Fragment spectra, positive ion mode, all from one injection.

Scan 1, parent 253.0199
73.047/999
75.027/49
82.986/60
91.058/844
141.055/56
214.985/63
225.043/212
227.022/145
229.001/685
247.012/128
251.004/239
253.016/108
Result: Probably not a sample metabolite as such: iron adduct ion, FeC7H17O4S+. Observed at 922 s.

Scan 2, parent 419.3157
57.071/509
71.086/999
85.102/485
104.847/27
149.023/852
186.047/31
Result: Assigned ions: 149.023 C8H5O3+, 85.102 C6H13+, 71.086 C5H11+, 57.071 C4H9+. Ion C26H43O4+, likely [M+H]+ of C26H42O4; structure open. Likely class: Benzene and substituted derivatives. Observed at 925 s.
Possible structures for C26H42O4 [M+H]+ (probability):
  Diisononyl phthalate, CC(C)CCCCCCOC(=O)c1ccccc1C(=O)OCCCCCCC(C)C 0.30
  Bis(3,5,5-trimethylhexyl) phthalate, CC(CCOC(=O)c1ccccc1C(=O)OCCC(C)CC(C)(C)C)CC(C)(C)C 0.05
  bis(2,4-dimethylheptyl) benzene-1,2-dicarboxylate, CCCC(C)CC(C)COC(=O)c1ccccc1C(=O)OCC(C)CC(C)CCC 0.03
  none of these 0.62

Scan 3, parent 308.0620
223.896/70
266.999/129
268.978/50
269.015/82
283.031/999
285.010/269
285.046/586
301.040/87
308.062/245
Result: Likely metal adduct ion. Observed at 918 s.

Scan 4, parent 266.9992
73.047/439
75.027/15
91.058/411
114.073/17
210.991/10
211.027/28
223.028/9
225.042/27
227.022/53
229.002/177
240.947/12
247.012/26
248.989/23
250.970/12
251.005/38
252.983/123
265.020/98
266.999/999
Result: Likely metal adduct ion. Observed at 916 s.

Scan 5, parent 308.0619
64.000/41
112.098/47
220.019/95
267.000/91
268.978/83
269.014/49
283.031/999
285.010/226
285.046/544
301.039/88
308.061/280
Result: Likely metal adduct ion. Observed at 913 s.

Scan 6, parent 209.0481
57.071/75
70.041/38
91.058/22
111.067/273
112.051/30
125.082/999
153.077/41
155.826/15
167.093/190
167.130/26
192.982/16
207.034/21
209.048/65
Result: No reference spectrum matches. No formula scored well. By mass alone: 111.067 C4H7N4+. Observed at 920 s.

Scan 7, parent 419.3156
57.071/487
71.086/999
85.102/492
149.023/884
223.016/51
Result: Main product ions: 149.023 C8H5O3+, 85.102 C6H13+, 71.086 C5H11+, 57.071 C4H9+. Ion C26H43O4+, likely [M+H]+ of C26H42O4; structure open. Likely class: Benzene and substituted derivatives. Observed at 920 s.
Possible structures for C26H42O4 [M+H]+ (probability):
  Diisononyl phthalate, CC(C)CCCCCCOC(=O)c1ccccc1C(=O)OCCCCCCC(C)C 0.30
  Bis(3,5,5-trimethylhexyl) phthalate, CC(CCOC(=O)c1ccccc1C(=O)OCCC(C)CC(C)(C)C)CC(C)(C)C 0.05
  bis(2,4-dimethylheptyl) benzene-1,2-dicarboxylate, CCCC(C)CC(C)COC(=O)c1ccccc1C(=O)OCC(C)CC(C)CCC 0.03
  none of these 0.62

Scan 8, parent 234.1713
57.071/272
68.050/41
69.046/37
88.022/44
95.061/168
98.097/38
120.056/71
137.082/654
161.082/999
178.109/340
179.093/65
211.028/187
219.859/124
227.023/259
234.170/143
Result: Fragment formulas: 178.109 C8H12N5+, 161.082 C8H9N4+, 137.082 C6H9N4+, 120.056 C6H6N3+, 95.061 C5H7N2+, 57.071 C4H9+. Ion C12H20N5+, likely [M+H]+ of C12H19N5; structure open. Observed at 920 s.

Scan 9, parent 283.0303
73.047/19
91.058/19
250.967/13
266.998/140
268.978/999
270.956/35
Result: Likely inorganic or metal-containing ion. Observed at 913 s.

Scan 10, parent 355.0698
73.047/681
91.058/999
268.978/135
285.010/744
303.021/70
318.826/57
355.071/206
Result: Likely siloxane background ion. Observed at 917 s.

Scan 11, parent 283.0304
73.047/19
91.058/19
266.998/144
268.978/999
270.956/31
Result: Likely inorganic or metal-containing ion. Observed at 918 s.

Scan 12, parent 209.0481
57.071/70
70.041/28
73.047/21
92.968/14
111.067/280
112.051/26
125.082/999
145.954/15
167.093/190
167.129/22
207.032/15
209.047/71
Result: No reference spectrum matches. No formula scored well. By mass alone: 111.067 C4H7N4+. Observed at 926 s.

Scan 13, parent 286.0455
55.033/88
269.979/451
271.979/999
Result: Likely inorganic or metal-containing ion. This scan alone may not settle the call. Observed at 918 s.

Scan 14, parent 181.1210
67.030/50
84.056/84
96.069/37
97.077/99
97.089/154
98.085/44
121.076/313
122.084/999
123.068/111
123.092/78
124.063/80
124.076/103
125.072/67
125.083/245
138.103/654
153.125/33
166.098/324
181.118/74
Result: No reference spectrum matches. No formula scored well. By mass alone: 138.103 C7H12N3+, 125.083 C5H9N4+, 125.072 C6H9N2O+, 124.076 C7H10NO+, 123.092 C7H11N2+, 121.076 C7H9N2+, 84.056 C3H6N3+. Observed at 926 s.

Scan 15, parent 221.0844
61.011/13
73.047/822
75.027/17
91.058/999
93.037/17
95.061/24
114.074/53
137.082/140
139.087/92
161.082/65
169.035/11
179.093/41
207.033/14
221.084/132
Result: Likely metal adduct ion. Observed at 914 s.

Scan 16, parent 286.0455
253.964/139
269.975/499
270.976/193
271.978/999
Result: Likely inorganic or metal-containing ion. This scan alone may not settle the call. Observed at 913 s.

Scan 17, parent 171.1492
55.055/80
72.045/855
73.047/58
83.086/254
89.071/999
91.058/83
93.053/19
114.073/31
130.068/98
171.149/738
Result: Fragment formulas: 89.071 C3H9N2O+, 83.086 C6H11+, 72.045 C3H6NO+, 55.055 C4H7+. Ion C9H19N2O+, likely [M+H]+ of C9H18N2O; structure open. Observed at 924 s.
Possible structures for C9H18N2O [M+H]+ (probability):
  3-Cyclohexyl-1,1-dimethylurea, CN(C)C(=O)NC1CCCCC1 0.14
  none of these 0.86

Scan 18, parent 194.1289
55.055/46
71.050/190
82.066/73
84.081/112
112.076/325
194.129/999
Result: Assigned ions: 112.076 C6H10NO+, 84.081 C5H10N+, 71.050 C4H7O+. Ion C10H16N3O+, likely [M+H]+ of C10H15N3O; structure open. Observed at 922 s.

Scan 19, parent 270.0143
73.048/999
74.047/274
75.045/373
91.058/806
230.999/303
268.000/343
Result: Likely siloxane background ion. This scan alone may not settle the call. Observed at 923 s.

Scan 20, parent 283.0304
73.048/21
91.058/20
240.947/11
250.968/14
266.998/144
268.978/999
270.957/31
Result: Likely inorganic or metal-containing ion. Observed at 923 s.

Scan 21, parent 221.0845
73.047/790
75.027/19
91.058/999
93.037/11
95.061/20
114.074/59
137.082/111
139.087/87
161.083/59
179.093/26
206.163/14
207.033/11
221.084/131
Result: Likely metal adduct ion. Observed at 919 s.

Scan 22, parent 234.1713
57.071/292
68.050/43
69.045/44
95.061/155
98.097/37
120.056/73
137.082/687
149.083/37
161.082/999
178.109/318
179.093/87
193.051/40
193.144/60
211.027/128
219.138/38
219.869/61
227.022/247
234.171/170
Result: Peaks explained: 161.082 C8H9N4+, 137.082 C6H9N4+. Ion C12H20N5+, likely [M+H]+ of C12H19N5; structure open. Observed at 914 s.

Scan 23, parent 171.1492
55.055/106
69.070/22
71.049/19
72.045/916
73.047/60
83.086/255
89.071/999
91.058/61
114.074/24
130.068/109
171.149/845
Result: Ion C9H19N2O+, likely [M+H]+ of C9H18N2O; structure open. Observed at 918 s.
Possible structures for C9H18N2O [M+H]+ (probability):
  3-Cyclohexyl-1,1-dimethylurea, CN(C)C(=O)NC1CCCCC1 0.14
  none of these 0.86

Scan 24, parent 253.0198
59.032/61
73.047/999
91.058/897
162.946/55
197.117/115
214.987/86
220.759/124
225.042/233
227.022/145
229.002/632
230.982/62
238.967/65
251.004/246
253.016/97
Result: Probably not a sample metabolite as such: iron adduct ion, FeC7H17O4S+. Observed at 916 s.

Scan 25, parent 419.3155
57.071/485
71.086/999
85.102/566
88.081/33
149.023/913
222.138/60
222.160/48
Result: Assigned ions: 149.023 C8H5O3+, 71.086 C5H11+. Ion C26H43O4+, likely [M+H]+ of C26H42O4; structure open. Likely class: Benzene and substituted derivatives. Observed at 915 s.
Possible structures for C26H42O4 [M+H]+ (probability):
  Diisononyl phthalate, CC(C)CCCCCCOC(=O)c1ccccc1C(=O)OCCCCCCC(C)C 0.30
  Bis(3,5,5-trimethylhexyl) phthalate, CC(CCOC(=O)c1ccccc1C(=O)OCCC(C)CC(C)(C)C)CC(C)(C)C 0.05
  bis(2,4-dimethylheptyl) benzene-1,2-dicarboxylate, CCCC(C)CC(C)COC(=O)c1ccccc1C(=O)OCC(C)CC(C)CCC 0.03
  none of these 0.62

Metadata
Source given for the study: environmental samples
Instrument: Q Exactive HF
Preparation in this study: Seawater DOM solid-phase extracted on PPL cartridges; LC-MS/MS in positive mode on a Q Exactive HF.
This injection: method: LC-MS/MS positive mode, Q Exactive HF; setting: incubation experiment E2; material: seawater dissolved organic matter; extract: PPL solid-phase extraction
Dataset: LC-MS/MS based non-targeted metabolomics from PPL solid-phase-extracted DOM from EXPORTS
